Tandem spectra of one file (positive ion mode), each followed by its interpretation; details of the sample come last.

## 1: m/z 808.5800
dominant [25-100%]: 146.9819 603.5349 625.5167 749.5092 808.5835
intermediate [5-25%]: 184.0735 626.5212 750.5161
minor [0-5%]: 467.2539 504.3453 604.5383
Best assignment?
Likely formula C44H84NO8P ([M+Na]+, ion C44H84NNaO8P+). Estimated probability 0.70. RT = 20.8 min.
Peak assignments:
- 808.5835: C44H84NNaO8P+ (precursor)
- 749.5092: C41H75NaO8P+ (C3H9N lost)
- 603.5349: C39H71O4+
- 467.2539: C23H41NaO6P+
- 146.9819: C2H5NaO4P+

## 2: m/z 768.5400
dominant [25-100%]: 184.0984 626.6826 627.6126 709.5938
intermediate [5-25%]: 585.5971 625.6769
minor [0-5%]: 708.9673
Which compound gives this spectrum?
Best ion formula, uncertain: C43H77NO8P+. What was isolated is the M+2 isotope of that ion. RT = 20.2 min

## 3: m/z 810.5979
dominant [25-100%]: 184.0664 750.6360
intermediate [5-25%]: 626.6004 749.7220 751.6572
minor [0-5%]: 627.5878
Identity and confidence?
Best ion formula, uncertain: C46H85NO8P+. RT = 21.0 min

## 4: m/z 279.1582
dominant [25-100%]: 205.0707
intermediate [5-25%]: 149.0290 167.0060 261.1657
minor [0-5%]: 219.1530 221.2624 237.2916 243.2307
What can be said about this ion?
The ion is C16H23O4+. A better scan would help confirm this. Some main peaks are unassigned, so the spectrum may be mixed. RT = 20.0 min

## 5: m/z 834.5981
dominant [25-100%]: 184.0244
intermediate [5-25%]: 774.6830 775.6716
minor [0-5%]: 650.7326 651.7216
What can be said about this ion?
Likely formula C48H84NO8P ([M+H]+, ion C48H85NO8P+). A better scan would help confirm this. Estimated probability 0.93. RT = 19.9 min.
Peak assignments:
- 184.0244: C7H6NO5+

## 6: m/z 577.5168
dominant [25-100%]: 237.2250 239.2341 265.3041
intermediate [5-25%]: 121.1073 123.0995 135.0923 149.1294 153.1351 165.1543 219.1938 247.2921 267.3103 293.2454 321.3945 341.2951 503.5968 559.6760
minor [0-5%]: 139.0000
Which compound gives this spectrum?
The ion is C37H69O4+. A better scan would help confirm this. Some main peaks are unassigned, so the spectrum may be mixed. RT = 21.1 min

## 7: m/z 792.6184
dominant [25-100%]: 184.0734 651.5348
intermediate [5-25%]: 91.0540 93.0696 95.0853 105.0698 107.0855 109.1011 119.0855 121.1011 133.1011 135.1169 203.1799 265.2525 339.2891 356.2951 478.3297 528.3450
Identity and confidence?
By mass alone: 135.1169 C10H15+, 133.1011 C10H13+, 121.1011 C9H13+, 119.0855 C9H11+, 109.1011 C8H13+, 107.0855 C8H11+, 105.0698 C8H9+, 95.0853 C7H11+, 93.0696 C7H9+, 91.0540 C7H7+. RT = 20.4 min

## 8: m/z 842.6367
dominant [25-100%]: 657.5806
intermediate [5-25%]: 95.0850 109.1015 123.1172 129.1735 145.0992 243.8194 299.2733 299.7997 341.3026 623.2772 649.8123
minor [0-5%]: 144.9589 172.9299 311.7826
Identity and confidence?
By mass alone: 123.1172 C9H15+, 109.1015 C8H13+, 95.0850 C7H11+. RT = 20.3 min

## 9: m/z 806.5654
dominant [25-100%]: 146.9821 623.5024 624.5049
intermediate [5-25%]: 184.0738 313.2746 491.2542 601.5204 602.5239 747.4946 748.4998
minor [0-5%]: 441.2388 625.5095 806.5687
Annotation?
Best ion formula, uncertain: C44H82NNaO8P+. Estimated probability 0.74. RT = 20.3 min.
Peak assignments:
- 806.5687: C44H82NNaO8P+ (precursor)
- 747.4946: C41H73NaO8P+ (C3H9N lost)
- 601.5204: C39H69O4+
- 491.2542: C25H41NaO6P+
- 313.2746: C19H37O3+
- 146.9821: C2H5NaO4P+

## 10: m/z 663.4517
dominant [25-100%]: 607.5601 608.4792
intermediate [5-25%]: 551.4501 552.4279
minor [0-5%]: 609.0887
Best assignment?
The ion is C42H64O4P+. A better scan would help confirm this. RT = 21.3 min

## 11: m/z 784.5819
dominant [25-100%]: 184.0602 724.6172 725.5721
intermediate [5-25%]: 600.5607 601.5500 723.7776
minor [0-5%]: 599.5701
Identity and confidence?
Best ion formula, uncertain: C44H83NO8P+. A better scan would help confirm this. Some main peaks are unassigned, so the spectrum may be mixed. RT = 20.6 min

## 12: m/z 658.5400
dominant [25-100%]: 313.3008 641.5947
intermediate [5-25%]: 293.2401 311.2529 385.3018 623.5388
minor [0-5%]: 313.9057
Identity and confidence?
The ion is C41H72NO5+. A better scan would help confirm this. Some main peaks are unassigned, so the spectrum may be mixed. RT = 21.9 min

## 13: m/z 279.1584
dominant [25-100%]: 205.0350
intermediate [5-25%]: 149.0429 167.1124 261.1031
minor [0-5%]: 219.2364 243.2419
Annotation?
The ion is C16H23O4+. A better scan would help confirm this. Some main peaks are unassigned, so the spectrum may be mixed. RT = 21.6 min

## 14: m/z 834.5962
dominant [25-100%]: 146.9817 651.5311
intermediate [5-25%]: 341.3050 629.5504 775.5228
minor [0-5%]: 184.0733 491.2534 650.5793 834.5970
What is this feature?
Best ion formula, uncertain: C46H86NNaO8P+. Estimated probability 0.59. RT = 22.1 min.
Peak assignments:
- 834.5970: C46H86NNaO8P+ (precursor)
- 775.5228: C43H77NaO8P+ (C3H9N lost)
- 629.5504: C41H73O4+
- 491.2534: C25H41NaO6P+
- 341.3050: C21H41O3+
- 146.9817: C2H5NaO4P+

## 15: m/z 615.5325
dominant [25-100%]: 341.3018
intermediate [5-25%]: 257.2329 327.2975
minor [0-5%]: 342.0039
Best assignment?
Best ion formula, uncertain: C40H71O4+. A better scan would help confirm this. RT = 21.6 min

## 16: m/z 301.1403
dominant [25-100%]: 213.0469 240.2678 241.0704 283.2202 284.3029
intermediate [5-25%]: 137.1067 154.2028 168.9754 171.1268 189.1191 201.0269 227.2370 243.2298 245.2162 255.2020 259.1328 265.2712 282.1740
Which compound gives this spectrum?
The ion is C16H22NaO4+. Another ion of the same compound would help confirm this. Some main peaks are unassigned, so the spectrum may be mixed. RT = 21.8 min

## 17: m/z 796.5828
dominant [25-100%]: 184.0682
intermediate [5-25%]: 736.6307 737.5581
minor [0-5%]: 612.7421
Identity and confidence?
Best ion formula, uncertain: C45H83NO8P+. Some main peaks are unassigned, so the spectrum may be mixed. RT = 19.7 min

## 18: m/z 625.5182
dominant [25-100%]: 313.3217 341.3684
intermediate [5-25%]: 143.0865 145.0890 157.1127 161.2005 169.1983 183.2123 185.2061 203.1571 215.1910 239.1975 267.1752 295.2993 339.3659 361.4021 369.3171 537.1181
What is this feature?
The ion is C41H69O4+. A better scan would help confirm this. Some main peaks are unassigned, so the spectrum may be mixed. RT = 20.2 min

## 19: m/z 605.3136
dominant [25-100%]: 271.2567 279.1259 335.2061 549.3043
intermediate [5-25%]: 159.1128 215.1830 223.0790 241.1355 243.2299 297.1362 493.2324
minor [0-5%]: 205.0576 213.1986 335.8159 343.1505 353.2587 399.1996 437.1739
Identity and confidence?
The ion is C33H51O6P2+. A better scan would help confirm this. RT = 20.5 min

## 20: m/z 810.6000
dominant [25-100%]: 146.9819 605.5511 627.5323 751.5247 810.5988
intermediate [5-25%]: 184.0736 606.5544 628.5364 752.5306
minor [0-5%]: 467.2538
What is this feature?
Best ion formula, uncertain: C44H86NNaO8P+. A better scan would help confirm this. Estimated probability 0.84. RT = 22.2 min.
Peak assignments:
- 810.5988: C44H86NNaO8P+ (precursor)
- 751.5247: C41H77NaO8P+ (C3H9N lost)
- 605.5511: C39H73O4+
- 467.2538: C23H41NaO6P+
- 146.9819: C2H5NaO4P+

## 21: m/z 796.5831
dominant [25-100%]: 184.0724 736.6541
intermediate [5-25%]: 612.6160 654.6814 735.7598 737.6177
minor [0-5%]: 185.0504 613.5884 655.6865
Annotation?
Best ion formula, uncertain: C45H83NO8P+. Class: Glycerophospholipids. Estimated probability 0.86. RT = 20.2 min.
Peak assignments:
- 184.0724: C5H15NO4P+

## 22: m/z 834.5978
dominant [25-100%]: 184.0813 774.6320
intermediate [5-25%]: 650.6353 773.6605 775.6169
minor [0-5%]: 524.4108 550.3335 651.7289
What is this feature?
Best ion formula, uncertain: C48H85NO8P+. A better scan would help confirm this. RT = 20.4 min

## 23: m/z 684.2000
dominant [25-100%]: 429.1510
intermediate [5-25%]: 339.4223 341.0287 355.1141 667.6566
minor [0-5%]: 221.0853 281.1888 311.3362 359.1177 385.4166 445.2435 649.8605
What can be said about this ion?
Likely siloxane background ion. A better scan would help confirm this. Estimated probability 0.93. RT = 22.0 min

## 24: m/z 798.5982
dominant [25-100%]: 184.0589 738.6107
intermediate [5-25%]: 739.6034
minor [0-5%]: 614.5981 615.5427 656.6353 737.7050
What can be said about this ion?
Best ion formula, uncertain: C45H85NO8P+. A better scan would help confirm this. RT = 21.4 min

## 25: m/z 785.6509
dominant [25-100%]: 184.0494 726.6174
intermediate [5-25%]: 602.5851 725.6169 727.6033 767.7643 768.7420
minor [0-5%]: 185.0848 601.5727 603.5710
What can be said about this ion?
A weak lead: SM 40:2;O2, C45H89N2O6P, [M+H]+. Estimated probability 0.67. RT = 22.1 min.
Peak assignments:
- 726.6174: C43H85NO5P+ (C2H5NO lost)
- 602.5851: C40H76NO2+ (C5H14NO4P lost)

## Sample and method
Organism: Homo sapiens
MS platform: LTQ Orbitrap Velos
Sample metadata: material: hepatocarcinoma cell line cells; time: 72 h; extract: chloroform/methanol lipid phase (MPLEx); method: lipidomics LC-MS/MS positive mode, LTQ Orbitrap Velos; treatment: Ebola virus infection
Project: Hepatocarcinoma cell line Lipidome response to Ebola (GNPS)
